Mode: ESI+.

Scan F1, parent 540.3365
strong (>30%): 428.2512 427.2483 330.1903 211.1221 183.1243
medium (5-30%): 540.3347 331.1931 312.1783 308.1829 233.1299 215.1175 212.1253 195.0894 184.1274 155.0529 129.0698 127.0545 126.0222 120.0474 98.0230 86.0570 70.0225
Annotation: By mass alone: 127.0545 C10H7+, 98.0230 C4H4NO2+. Elutes at 2.7 min.

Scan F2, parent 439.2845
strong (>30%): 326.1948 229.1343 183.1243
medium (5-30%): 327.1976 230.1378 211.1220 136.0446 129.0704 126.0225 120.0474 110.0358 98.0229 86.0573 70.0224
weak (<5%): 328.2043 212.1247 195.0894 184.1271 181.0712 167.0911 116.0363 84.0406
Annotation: By mass alone: 98.0229 C4H4NO2+. Elutes at 2.9 min.

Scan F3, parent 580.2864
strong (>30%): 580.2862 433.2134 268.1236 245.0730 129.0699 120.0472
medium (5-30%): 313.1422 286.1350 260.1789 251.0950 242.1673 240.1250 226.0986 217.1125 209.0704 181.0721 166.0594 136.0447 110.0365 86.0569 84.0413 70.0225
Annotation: Not annotated. Elutes at 3.0 min.

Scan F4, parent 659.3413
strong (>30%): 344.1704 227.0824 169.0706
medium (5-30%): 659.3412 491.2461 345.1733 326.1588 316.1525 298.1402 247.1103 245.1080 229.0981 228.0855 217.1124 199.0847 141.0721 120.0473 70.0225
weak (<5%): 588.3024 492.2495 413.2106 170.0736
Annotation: Ion formula probably C32H47N6O9+. This spectrum alone may not be enough to confirm it. Confidence 0.74. Elutes at 3.0 min.
Assigned peaks: m/z 169.0706 C5H13O6+; m/z 227.0824 C13H11N2O2+; m/z 229.0981 C13H13N2O2+; m/z 298.1402 C13H20N3O5+; m/z 326.1588 C16H24NO6+; m/z 491.2461 C19H35N6O9+; m/z 659.3412 precursor
Possible structures for C32H46N6O9 [M+H]+ (probability): CC(N)C(=O)N1CCCC1C(=O)NC(Cc1ccccc1)C(=O)N1CCCC1C(=O)NC(CCC(=O)O)C(=O)NC(C(=O)O)C(C)C (in silico): 0.15; not listed: 0.85

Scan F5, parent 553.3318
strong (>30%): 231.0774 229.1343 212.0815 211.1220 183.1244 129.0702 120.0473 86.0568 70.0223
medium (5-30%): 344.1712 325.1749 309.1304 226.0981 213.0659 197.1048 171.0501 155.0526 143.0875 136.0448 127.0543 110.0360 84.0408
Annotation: By mass alone: 127.0543 C10H7+. Elutes at 2.8 min.

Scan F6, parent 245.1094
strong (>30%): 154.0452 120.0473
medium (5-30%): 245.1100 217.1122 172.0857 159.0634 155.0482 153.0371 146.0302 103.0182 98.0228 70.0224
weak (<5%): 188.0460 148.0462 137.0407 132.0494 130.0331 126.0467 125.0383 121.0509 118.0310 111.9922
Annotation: Mass differences fit C3H9NO2 to 154.0452. Elutes at 2.8 min.

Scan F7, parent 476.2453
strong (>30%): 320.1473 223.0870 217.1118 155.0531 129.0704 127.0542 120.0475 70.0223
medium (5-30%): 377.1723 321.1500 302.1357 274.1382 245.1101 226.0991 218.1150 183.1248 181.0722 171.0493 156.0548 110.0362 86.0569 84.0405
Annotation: By mass alone: 127.0542 C10H7+. Elutes at 2.8 min.

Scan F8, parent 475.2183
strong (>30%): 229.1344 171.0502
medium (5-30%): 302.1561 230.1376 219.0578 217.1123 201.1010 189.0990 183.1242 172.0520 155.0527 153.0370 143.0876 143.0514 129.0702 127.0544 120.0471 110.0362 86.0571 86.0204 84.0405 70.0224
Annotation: By mass alone: 127.0544 C10H7+. Elutes at 2.7 min.

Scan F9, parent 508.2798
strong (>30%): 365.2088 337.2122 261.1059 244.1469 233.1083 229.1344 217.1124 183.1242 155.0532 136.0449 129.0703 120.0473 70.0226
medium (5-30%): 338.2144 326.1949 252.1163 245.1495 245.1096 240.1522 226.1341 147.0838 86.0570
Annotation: Unknown. Elutes at 3.0 min.

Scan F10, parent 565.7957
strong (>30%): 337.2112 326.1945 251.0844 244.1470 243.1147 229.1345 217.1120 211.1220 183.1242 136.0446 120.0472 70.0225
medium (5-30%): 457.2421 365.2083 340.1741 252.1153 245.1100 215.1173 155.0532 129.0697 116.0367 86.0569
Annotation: Unassigned. Elutes at 3.1 min.

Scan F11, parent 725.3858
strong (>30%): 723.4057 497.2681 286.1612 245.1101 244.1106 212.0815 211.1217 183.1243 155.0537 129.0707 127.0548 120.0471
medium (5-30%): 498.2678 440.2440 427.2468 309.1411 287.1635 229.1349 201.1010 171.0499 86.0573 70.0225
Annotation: By mass alone: 127.0548 C10H7+. Elutes at 2.9 min.

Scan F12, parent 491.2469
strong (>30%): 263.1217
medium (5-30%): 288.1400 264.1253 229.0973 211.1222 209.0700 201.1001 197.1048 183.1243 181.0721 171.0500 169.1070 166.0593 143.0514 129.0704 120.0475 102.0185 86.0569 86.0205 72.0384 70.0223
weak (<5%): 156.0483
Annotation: By mass alone: 102.0185 C3H4NO3+. Elutes at 2.7 min.

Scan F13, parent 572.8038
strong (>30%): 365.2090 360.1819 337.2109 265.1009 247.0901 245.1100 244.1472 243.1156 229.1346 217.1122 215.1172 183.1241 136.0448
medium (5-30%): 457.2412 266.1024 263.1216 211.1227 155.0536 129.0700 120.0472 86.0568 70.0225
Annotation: No annotation. Elutes at 3.0 min.

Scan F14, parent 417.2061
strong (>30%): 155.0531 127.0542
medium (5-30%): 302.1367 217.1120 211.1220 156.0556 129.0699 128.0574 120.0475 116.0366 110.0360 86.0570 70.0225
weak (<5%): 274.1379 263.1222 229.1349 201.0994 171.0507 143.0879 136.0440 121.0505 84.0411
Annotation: By mass alone: 127.0542 C10H7+. Elutes at 2.7 min.

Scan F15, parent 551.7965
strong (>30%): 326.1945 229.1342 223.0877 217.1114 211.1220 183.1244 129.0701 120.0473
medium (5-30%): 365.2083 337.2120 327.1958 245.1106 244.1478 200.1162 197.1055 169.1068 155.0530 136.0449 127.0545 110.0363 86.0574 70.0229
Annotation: By mass alone: 127.0545 C10H7+. Elutes at 3.0 min.

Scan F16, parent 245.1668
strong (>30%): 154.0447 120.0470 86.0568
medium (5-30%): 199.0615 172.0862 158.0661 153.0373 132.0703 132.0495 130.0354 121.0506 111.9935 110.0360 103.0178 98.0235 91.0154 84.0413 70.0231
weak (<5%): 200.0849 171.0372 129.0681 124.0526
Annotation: No annotation. Elutes at 2.9 min.

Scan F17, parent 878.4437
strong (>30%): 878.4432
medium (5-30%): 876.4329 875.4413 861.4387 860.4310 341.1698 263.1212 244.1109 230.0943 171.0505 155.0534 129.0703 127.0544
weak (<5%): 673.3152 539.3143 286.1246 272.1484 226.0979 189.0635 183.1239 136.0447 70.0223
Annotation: Mass differences fit H2O to 860.4310. By mass alone: 127.0544 C10H7+. Elutes at 2.7 min.

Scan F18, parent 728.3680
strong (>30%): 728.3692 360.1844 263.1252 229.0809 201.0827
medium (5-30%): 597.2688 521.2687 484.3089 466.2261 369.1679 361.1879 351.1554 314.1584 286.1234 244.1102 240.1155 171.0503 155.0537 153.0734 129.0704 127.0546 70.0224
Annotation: By mass alone: 127.0546 C10H7+. Elutes at 2.8 min.

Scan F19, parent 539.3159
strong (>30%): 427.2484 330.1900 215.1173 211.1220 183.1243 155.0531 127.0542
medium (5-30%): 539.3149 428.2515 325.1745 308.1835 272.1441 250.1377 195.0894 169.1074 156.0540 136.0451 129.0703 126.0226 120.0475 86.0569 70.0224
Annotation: By mass alone: 127.0542 C10H7+. Elutes at 2.7 min.

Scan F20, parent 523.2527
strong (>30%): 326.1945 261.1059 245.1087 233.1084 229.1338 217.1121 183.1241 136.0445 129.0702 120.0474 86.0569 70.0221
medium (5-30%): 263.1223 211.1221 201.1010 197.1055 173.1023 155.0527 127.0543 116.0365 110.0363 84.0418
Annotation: By mass alone: 127.0543 C10H7+. Elutes at 3.0 min.

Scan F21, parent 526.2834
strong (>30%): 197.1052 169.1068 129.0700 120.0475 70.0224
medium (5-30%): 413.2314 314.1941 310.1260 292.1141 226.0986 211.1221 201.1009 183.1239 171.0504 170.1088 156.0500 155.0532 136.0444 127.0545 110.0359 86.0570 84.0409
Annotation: By mass alone: 127.0545 C10H7+. Elutes at 2.7 min.

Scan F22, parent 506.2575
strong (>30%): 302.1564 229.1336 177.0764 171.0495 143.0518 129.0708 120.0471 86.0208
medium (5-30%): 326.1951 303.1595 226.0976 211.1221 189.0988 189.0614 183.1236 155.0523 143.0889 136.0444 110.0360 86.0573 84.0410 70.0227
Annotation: Unassigned. Elutes at 2.9 min.

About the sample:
Organism: Paenibacillus
MS platform: impact HD
Preparation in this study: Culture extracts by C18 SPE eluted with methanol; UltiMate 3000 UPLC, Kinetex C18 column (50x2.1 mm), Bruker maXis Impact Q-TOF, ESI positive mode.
Material: bacterial culture extract
Medium: Nutrient Broth
Treatment: coffee extract
Time: 96 h
Data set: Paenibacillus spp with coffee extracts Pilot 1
